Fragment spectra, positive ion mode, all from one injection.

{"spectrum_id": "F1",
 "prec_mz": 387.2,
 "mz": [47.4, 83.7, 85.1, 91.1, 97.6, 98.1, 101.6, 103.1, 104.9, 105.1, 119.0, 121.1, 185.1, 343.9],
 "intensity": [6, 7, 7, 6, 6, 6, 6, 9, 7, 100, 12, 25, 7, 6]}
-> Ion formula probably C22H27O6+. A better scan would help confirm this. tR 351 s.
Structure candidates for C22H26O6 [M+H]+, most likely first: Cc1ccc(C2OC3COC(c4ccc(C)cc4)OC3C(C(O)CO)O2)cc1 0.24 | Cc1ccc(C2OC3COC(c4ccccc4C)OC3C(C(O)CO)O2)cc1 0.04 | Cc1cccc(C2OC3COC(c4cccc(C)c4)OC3C(C(O)CO)O2)c1 0.04 | none of these 0.68

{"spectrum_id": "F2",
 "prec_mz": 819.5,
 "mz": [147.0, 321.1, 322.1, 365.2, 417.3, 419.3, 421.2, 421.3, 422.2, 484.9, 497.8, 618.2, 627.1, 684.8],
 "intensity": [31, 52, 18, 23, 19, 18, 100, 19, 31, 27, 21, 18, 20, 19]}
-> Likely Tri(butoxyethyl)phosphate, CCCCOCCOP(=O)(OCCOCCCC)OCCOCCCC or a close isomer (C18H39O7P, [2M+Na]+). This ion alone may not settle the call. tR 418 s.

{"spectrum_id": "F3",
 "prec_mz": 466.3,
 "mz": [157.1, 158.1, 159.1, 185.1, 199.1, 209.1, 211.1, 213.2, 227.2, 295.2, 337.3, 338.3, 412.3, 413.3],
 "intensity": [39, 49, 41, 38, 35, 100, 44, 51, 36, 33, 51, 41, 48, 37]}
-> Ion formula probably C26H44NO6+. A better scan would help confirm this. tR 315 s.

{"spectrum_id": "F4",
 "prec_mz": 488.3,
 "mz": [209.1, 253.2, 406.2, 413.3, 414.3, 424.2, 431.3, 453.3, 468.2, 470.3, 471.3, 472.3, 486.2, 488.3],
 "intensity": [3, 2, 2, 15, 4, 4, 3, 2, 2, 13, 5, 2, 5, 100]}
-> Ion formula probably C26H43NNaO6+. This ion alone may not settle the call. tR 317 s.

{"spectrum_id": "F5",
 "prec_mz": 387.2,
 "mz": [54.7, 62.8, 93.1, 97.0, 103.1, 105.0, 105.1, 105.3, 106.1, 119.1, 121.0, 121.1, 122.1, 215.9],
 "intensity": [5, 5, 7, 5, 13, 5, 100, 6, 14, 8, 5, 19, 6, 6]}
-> Ion formula probably C22H27O6+. A better scan would help confirm this. tR 349 s.
Structure candidates for C22H26O6 [M+H]+, most likely first: Cc1ccc(C2OC3COC(c4ccc(C)cc4)OC3C(C(O)CO)O2)cc1 0.27 | Cc1ccc(C2OC3COC(c4ccccc4C)OC3C(C(O)CO)O2)cc1 0.05 | Cc1cccc(C2OC3COC(c4cccc(C)c4)OC3C(C(O)CO)O2)c1 0.05 | none of these 0.63

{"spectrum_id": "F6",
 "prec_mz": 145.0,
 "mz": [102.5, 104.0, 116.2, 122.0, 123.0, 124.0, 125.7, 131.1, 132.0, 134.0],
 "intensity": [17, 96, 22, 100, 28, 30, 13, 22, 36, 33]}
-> Ion formula probably C2H7ClO3P+. The call may need more than this one scan. tR 493 s.

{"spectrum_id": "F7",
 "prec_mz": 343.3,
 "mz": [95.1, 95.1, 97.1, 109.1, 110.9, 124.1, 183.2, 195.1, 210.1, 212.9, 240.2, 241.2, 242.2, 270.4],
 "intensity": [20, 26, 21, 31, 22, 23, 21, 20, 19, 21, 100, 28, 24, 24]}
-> Ion formula probably C19H39N2O3+. A better scan would help confirm this. tR 332 s.

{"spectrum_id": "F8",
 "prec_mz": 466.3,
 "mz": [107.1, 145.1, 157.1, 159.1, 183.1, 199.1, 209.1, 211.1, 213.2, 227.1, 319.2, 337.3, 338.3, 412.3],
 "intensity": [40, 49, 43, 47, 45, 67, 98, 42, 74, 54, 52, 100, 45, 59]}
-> Ion formula probably C26H44NO6+. A better scan would help confirm this. tR 316 s.

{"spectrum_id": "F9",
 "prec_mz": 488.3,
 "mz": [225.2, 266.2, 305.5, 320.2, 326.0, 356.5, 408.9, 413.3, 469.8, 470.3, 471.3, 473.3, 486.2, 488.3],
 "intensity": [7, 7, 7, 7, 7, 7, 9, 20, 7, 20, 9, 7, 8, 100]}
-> Ion formula probably C26H43NNaO6+. This ion alone may not settle the call. tR 318 s.

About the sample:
Species named by the depositors: Actinomyces
Instrument: maXis
Dataset: ICBG Stuffs Upload
Accession: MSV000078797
